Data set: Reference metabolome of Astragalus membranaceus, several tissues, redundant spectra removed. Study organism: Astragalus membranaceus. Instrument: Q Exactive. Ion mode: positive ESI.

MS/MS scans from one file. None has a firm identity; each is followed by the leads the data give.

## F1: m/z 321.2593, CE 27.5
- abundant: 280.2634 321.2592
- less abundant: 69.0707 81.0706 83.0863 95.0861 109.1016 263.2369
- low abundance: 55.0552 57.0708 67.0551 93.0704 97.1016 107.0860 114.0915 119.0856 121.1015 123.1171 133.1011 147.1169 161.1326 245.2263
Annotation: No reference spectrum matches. No formula scored well. By mass alone: 161.1326 C12H17+, 147.1169 C11H15+, 133.1011 C10H13+, 123.1171 C9H15+, 121.1015 C9H13+, 119.0856 C9H11+, 114.0915 C6H12NO+, 109.1016 C8H13+, 107.0860 C8H11+, 97.1016 C7H13+, 95.0861 C7H11+, 93.0704 C7H9+, 83.0863 C6H11+, 81.0706 C6H9+.

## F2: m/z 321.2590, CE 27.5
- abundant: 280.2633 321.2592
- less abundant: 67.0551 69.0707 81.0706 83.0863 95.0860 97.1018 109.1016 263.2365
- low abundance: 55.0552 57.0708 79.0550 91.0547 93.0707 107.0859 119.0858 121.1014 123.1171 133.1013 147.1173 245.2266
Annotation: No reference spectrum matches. No formula scored well. By mass alone: 147.1173 C11H15+, 133.1013 C10H13+, 123.1171 C9H15+, 121.1014 C9H13+, 119.0858 C9H11+, 109.1016 C8H13+, 107.0859 C8H11+, 97.1018 C7H13+, 95.0860 C7H11+, 91.0547 C7H7+, 83.0863 C6H11+.

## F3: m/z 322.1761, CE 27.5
- abundant: 72.0816 [C4H10N+] 120.0811 [C8H10N+] 129.1025 [C6H13N2O+]
- less abundant: 157.0973 [C7H13N2O2+] 166.0863 [C9H12NO2+]
Annotation: Tentatively Val-Gly-Phe, CC(C)C(N)C(=O)NCC(=O)NC(Cc1ccccc1)C(=O)O or a related isomer (C16H23N3O4, [M+H]+). Likely class: Polypeptides.
Chance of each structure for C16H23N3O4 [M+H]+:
  68% Val-Gly-Phe, CC(C)C(N)C(=O)NCC(=O)NC(Cc1ccccc1)C(=O)O
  32% not listed

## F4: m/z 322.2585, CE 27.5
- abundant: 186.1852 [C11H24NO+] 322.2598 [C16H36NO5+ precursor]
- less abundant: 88.0762 274.2378 [C15H32NO3+ loss of CH4O2]
- low abundance: 58.0661 86.0607 89.0605 [C4H9O2+] 100.0763 104.0710 176.1287 [C8H18NO3+]
Annotation: Best ion formula, uncertain: C16H36NO5+. This spectrum alone may not be enough to confirm it.

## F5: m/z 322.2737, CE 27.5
- abundant: 62.0610 [C2H8NO+] 322.2742 [C20H36NO2+ precursor]
- less abundant: 67.0551 [C5H7+] 81.0707 [C6H9+] 93.0705 [C7H9+] 95.0861 [C7H11+]
- low abundance: 79.0548 [C6H7+] 105.0703 [C8H9+] 107.0860 [C8H11+] 109.1017 [C8H13+] 121.1016 [C9H13+] 135.1170 [C10H15+] 243.2117 [C18H27+ loss of C2H9NO2] 261.2222 [C18H29O+ loss of C2H7NO]
Annotation: A weak lead: NAE 18:3, C20H35NO2, [M+H]+.

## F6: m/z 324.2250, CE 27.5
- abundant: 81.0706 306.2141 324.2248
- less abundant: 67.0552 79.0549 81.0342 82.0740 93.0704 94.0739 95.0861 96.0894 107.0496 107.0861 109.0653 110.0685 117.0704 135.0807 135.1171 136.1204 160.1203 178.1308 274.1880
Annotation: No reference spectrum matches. No formula scored well. Mass differences fit H2O to 306.2141. By mass alone: 117.0704 C9H9+, 109.0653 C7H9O+, 107.0861 C8H11+, 107.0496 C7H7O+, 95.0861 C7H11+, 93.0704 C7H9+, 79.0549 C6H7+.

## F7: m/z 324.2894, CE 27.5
- abundant: 57.0709 [C4H9+] 67.0551 [C5H7+] 81.0706 [C6H9+] 95.0861 [C7H11+] 307.2632 [C20H35O2+ loss of NH3] 324.2893 [C20H38NO2+ precursor]
- less abundant: 69.0707 [C5H9+] 83.0861 [C6H11+] 107.0860 [C8H11+] 109.1017 [C8H13+] 121.1016 [C9H13+] 123.1173 [C9H15+] 127.1117 [C8H15O+] 135.1169 [C10H15+] 147.1170 [C11H15+]
- low abundance: 55.0552 [C4H7+] 79.0550 [C6H7+] 97.1019 [C7H13+] 105.0704 [C8H9+] 119.0863 [C9H11+] 137.1322 [C10H17+] 289.2518
Annotation: C20H38NO2+; most likely C20H34O2 as [M+NH4]+. No structure assigned.

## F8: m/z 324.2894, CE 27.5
- abundant: 81.0706 [C6H9+] 307.2629 [C20H35O2+ loss of NH3] 324.2898 [C20H38NO2+ precursor]
- less abundant: 55.0552 [C4H7+] 57.0708 [C4H9+] 67.0552 [C5H7+] 69.0707 [C5H9+] 79.0550 [C6H7+] 83.0863 [C6H11+] 93.0705 [C7H9+] 95.0861 [C7H11+] 97.1016 [C7H13+] 107.0860 [C8H11+] 109.1017 [C8H13+] 121.1012 [C9H13+] 123.1171 [C9H15+] 127.1122 [C8H15O+] 135.1168 [C10H15+] 147.1168 [C11H15+] 289.2525 [C20H33O+ loss of H2O + NH3]
- low abundance: 97.0655 [C6H9O+] 119.0858 [C9H11+]
Annotation: C20H38NO2+; most likely C20H34O2 as [M+NH4]+. No structure assigned.

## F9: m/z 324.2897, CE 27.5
- abundant: 307.2632 [C20H35O2+ loss of NH3] 324.2896 [C20H38NO2+ precursor]
- less abundant: 55.0189 [C3H3O+] 55.0552 [C4H7+] 67.0551 [C5H7+] 69.0707 [C5H9+] 79.0550 [C6H7+] 81.0706 [C6H9+] 83.0498 [C5H7O+] 83.0862 [C6H11+] 93.0704 [C7H9+] 95.0861 [C7H11+] 97.0654 [C6H9O+] 97.1016 [C7H13+] 107.0860 [C8H11+] 109.1016 [C8H13+] 121.1014 [C9H13+] 123.1171 [C9H15+] 135.1169 [C10H15+] 149.1323 [C11H17+] 167.1432 [C11H19O+]
- low abundance: 57.0708 [C4H9+]
Annotation: C20H38NO2+; most likely C20H34O2 as [M+NH4]+. No structure assigned.

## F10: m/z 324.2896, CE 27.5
- abundant: 67.0551 [C5H7+] 81.0706 [C6H9+] 95.0861 [C7H11+] 307.2631 [C20H35O2+ loss of NH3] 324.2900 [C20H38NO2+ precursor]
- less abundant: 55.0551 [C4H7+] 57.0709 [C4H9+] 69.0708 [C5H9+] 71.0863 [C5H11+] 83.0862 [C6H11+] 93.0705 [C7H9+] 109.1017 [C8H13+] 121.1014 [C9H13+] 123.1172 [C9H15+] 133.1013 [C10H13+] 141.1273 [C9H17O+]
- low abundance: 79.0549 [C6H7+] 97.1021 [C7H13+] 107.0863 [C8H11+] 137.1327 [C10H17+] 149.1325 [C11H17+] 289.2522 [C20H33O+ loss of H2O + NH3]
Annotation: C20H38NO2+; most likely C20H34O2 as [M+NH4]+. No structure assigned.

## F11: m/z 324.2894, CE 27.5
- abundant: 69.0707 [C5H9+] 95.0861 [C7H11+] 307.2632 [C20H35O2+ loss of NH3] 324.2896 [C20H38NO2+ precursor]
- less abundant: 55.0189 [C3H3O+] 55.0551 [C4H7+] 67.0551 [C5H7+] 79.0550 [C6H7+] 81.0707 [C6H9+] 83.0863 [C6H11+] 93.0704 [C7H9+] 97.0654 [C6H9O+] 107.0861 [C8H11+] 109.1016 [C8H13+] 121.1014 [C9H13+] 135.1171 [C10H15+] 153.1278 [C10H17O+]
- low abundance: 57.0707 [C4H9+] 83.0498 [C5H7O+] 97.1017 [C7H13+] 123.1172 [C9H15+] 149.1326 [C11H17+]
Annotation: C20H38NO2+; most likely C20H34O2 as [M+NH4]+. No structure assigned.

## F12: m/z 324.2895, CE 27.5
- abundant: 81.0706 [C6H9+] 95.0861 [C7H11+] 307.2630 [C20H35O2+ loss of NH3] 324.2893 [C20H38NO2+ precursor]
- less abundant: 55.0189 [C3H3O+] 55.0551 [C4H7+] 67.0551 [C5H7+] 69.0707 [C5H9+] 83.0862 [C6H11+] 93.0704 [C7H9+] 97.1017 [C7H13+] 107.0859 [C8H11+] 109.1015 [C8H13+] 121.1010 [C9H13+] 123.1170 [C9H15+] 125.0963 [C8H13O+] 135.1169 [C10H15+]
- low abundance: 57.0707 [C4H9+] 79.0548 [C6H7+] 85.1017 [C6H13+] 97.0654 [C6H9O+] 149.1324 [C11H17+]
Annotation: C20H38NO2+; most likely C20H34O2 as [M+NH4]+. No structure assigned.

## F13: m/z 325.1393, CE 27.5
- abundant: 191.0815 [C10H11N2O2+]
- less abundant: 69.0343 [C4H5O+] 81.0343 [C5H5O+] 307.1287 [C15H19N2O5+ loss of H2O] 325.1394 [C15H21N2O6+ precursor]
- low abundance: 71.0500 [C4H7O+] 84.0815 [C5H10N+] 99.0446 [C5H7O2+] 173.0710 [C10H9N2O+] 175.0868 [C10H11N2O+]
Annotation: Likely Quinoxalinedione + 2Methyl +, Cc1cc2[nH]c(=O)c(=O)n(CC(O)C(O)C(O)CO)c2cc1C (C15H20N2O6, [M+H]+).
Chance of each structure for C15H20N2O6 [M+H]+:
  84% Quinoxalinedione + 2Methyl +, Cc1cc2[nH]c(=O)c(=O)n(CC(O)C(O)C(O)CO)c2cc1C
  16% not listed

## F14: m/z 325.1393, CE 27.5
- abundant: 191.0816 [C10H11N2O2+]
- less abundant: 69.0344 [C4H5O+] 81.0343 [C5H5O+] 147.0442 [C9H7O2+] 307.1290 [C15H19N2O5+ loss of H2O] 325.1395 [C15H21N2O6+ precursor]
- low abundance: 71.0500 [C4H7O+] 99.0446 [C5H7O2+] 175.0864 [C10H11N2O+]
Annotation: Likely Quinoxalinedione + 2Methyl +, Cc1cc2[nH]c(=O)c(=O)n(CC(O)C(O)C(O)CO)c2cc1C (C15H20N2O6, [M+H]+). Likely class: Diazanaphthalenes.
Chance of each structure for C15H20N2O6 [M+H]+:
  83% Quinoxalinedione + 2Methyl +, Cc1cc2[nH]c(=O)c(=O)n(CC(O)C(O)C(O)CO)c2cc1C
  17% not listed

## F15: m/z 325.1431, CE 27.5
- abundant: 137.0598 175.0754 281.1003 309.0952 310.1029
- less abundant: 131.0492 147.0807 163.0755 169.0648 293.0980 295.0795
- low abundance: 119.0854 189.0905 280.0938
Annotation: C20H21O4+; most likely C20H20O4 as [M+H]+. No structure assigned.
